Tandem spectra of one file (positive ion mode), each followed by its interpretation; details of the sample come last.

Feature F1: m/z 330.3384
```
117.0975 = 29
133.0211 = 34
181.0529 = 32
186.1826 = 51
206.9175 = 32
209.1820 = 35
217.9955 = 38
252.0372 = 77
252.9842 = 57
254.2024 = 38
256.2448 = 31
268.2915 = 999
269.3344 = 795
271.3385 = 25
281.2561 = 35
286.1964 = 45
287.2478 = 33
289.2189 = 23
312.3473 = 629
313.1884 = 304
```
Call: Tentative composition C20H44NO2+. A better scan would help confirm this. Much of the strong signal is not assigned to this ion. Retention time: 11.6 min.

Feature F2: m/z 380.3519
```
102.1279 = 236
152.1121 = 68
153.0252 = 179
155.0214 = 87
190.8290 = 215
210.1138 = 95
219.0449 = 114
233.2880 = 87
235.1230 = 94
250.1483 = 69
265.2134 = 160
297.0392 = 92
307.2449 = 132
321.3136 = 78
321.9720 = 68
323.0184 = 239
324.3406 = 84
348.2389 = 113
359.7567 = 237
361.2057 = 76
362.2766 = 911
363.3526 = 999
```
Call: Ion formula C22H47NNaO2+; adduct and structure open. This ion alone may not settle the call. Much of the strong signal is not assigned to this ion. Retention time: 11.6 min.

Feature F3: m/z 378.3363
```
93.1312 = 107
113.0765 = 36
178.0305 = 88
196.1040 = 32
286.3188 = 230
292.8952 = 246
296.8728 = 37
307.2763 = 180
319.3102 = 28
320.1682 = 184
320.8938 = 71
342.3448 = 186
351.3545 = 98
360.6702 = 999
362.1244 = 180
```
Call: Ion formula C22H45NNaO2+; adduct and structure open. This ion alone may not settle the call. Much of the strong signal is not assigned to this ion. Retention time: 11.6 min.

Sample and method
Species: Homo sapiens
Instrument: LTQ Orbitrap Velos
Study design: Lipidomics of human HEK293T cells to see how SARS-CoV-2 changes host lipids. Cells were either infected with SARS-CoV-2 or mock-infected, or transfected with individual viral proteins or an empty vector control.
This injection: strain: HEK293T; material: cells; time: 48 h; treatment: viral protein orf7a plasmid
Project: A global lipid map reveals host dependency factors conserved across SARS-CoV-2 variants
